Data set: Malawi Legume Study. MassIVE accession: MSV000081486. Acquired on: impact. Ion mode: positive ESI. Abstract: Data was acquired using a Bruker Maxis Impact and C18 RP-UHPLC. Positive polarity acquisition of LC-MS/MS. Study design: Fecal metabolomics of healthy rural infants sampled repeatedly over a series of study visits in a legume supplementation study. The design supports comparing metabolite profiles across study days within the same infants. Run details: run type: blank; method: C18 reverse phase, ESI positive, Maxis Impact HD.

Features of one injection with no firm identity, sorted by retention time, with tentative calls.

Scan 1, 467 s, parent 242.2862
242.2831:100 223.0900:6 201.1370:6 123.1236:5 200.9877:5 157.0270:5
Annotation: Best ion formula, uncertain: C16H36N+. A better scan would help confirm this.

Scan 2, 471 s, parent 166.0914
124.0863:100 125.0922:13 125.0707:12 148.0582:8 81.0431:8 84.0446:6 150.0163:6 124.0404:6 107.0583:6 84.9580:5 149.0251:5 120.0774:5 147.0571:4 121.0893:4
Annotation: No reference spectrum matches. Formula: undetermined.

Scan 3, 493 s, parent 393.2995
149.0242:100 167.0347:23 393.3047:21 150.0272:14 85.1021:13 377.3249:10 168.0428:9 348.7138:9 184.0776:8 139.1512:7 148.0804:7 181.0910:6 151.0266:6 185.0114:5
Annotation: Best ion formula, uncertain: C24H41O4+. A better scan would help confirm this. Estimated probability 0.87.
Annotated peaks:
  m/z 393.3047 C24H41O4+ precursor
  m/z 167.0347 C8H7O4+
  m/z 149.0242 C8H5O3+
  m/z 85.1021 C6H13+

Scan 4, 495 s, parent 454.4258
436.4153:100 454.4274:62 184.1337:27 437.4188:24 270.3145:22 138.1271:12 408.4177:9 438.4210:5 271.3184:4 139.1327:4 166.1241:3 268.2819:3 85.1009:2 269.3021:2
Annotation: Tentatively 10-(octadecylamino)-10-oxodecanoic acid, CCCCCCCCCCCCCCCCCCNC(=O)CCCCCCCCC(=O)O or a related isomer (C28H55NO3, [M+H]+). Likely class: Fatty Acyls. Estimated probability 0.66.
Annotated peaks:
  m/z 454.4274 C28H56NO3+ precursor
  m/z 436.4153 C28H54NO2+ loss of H2O
  m/z 408.4177 C27H54NO+ loss of CH2O2
  m/z 270.3145 C18H40N+ loss of C10H16O3
  m/z 184.1337 C10H18NO2+
  m/z 138.1271 C9H16N+
Candidates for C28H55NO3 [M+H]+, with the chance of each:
  10-(octadecylamino)-10-oxodecanoic acid, CCCCCCCCCCCCCCCCCCNC(=O)CCCCCCCCC(=O)O 66%
  other 34%

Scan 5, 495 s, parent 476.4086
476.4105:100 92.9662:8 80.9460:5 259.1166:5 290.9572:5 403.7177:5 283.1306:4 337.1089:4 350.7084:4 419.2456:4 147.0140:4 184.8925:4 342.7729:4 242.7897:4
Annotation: Best ion formula, uncertain: C28H55NNaO3+. This ion alone may not settle the call.

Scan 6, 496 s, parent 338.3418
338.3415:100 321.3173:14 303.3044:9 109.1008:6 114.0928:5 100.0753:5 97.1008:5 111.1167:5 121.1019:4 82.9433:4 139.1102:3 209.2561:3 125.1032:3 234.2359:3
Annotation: A weak lead: FA 22:1 amide, C22H43NO, [M+H]+. Estimated probability 0.56.
Annotated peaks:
  m/z 338.3415 C22H44NO+ precursor
  m/z 321.3173 C22H41O+ loss of NH3
  m/z 303.3044 C22H39+ loss of H2O + NH3
  m/z 121.1019 C9H13+
  m/z 111.1167 C8H15+
  m/z 109.1008 C8H13+
  m/z 100.0753 C5H10NO+
  m/z 97.1008 C7H13+

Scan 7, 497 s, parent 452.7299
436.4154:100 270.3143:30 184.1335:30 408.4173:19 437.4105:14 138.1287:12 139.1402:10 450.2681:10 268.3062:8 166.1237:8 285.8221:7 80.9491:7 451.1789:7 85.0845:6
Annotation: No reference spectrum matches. Formula: undetermined.

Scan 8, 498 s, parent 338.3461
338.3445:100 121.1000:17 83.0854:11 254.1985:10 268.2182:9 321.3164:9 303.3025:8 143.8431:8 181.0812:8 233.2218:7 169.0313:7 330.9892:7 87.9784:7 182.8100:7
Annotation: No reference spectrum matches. Formula: undetermined.

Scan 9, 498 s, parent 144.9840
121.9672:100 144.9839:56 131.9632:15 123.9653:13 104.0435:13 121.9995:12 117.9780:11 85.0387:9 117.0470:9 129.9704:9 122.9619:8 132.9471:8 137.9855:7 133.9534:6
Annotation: Best ion formula, uncertain: C5H2N2NaS+. Much of the strong signal is not assigned to this ion.

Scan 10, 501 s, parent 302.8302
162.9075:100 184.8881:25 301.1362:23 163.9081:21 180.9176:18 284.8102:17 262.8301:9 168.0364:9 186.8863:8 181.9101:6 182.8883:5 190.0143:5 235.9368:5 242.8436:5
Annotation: Best ion formula, uncertain: C5HBrKN2O2S2+. Estimated probability 0.58.

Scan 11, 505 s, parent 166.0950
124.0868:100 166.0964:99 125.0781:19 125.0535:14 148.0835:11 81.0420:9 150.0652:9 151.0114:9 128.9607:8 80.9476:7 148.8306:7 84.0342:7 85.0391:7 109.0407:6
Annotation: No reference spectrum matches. Formula: undetermined. Losses from the precursor: H2O to 148.0835.

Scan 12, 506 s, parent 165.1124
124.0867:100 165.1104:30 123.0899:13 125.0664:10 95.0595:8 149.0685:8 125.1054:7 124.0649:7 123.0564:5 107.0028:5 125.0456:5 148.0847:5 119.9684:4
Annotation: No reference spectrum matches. Candidate ion formulas, none certain: C8H13N4+, score 0.27.

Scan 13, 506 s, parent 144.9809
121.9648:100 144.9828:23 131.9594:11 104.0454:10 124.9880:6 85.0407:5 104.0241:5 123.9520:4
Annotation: Best ion formula, uncertain: C2H7ClO3P+. A better scan would help confirm this. Much of the strong signal is not assigned to this ion.

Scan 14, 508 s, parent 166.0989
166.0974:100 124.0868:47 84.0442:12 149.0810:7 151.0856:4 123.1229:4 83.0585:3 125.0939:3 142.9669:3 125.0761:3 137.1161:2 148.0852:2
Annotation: Ion C8H12N3O+, likely [M+H]+ of C8H11N3O; structure open. Estimated probability 0.79.
Annotated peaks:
  m/z 166.0974 C8H12N3O+ precursor
  m/z 124.0868 C6H10N3+ loss of C2H2O
  m/z 84.0442 C4H6NO+ loss of C4H6N2
Candidates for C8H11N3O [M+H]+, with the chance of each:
  N-(2,4-diaminophenyl)acetamide, CC(=O)Nc1ccc(N)cc1N 6%
  CC(=O)Nc1ccc(C)c(N)n1 (in silico) 5%
  CC(=O)Nc1nc(N)ccc1C (in silico) 4%
  CC(=O)Nc1cc(C)cc(N)n1 (in silico) 4%
  other 81%

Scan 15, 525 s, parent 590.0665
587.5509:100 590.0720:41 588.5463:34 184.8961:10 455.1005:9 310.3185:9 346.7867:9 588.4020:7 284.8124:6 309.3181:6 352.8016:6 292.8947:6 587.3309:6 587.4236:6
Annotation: Likely inorganic or metal-containing ion. A better scan would help confirm this. Estimated probability 0.78.
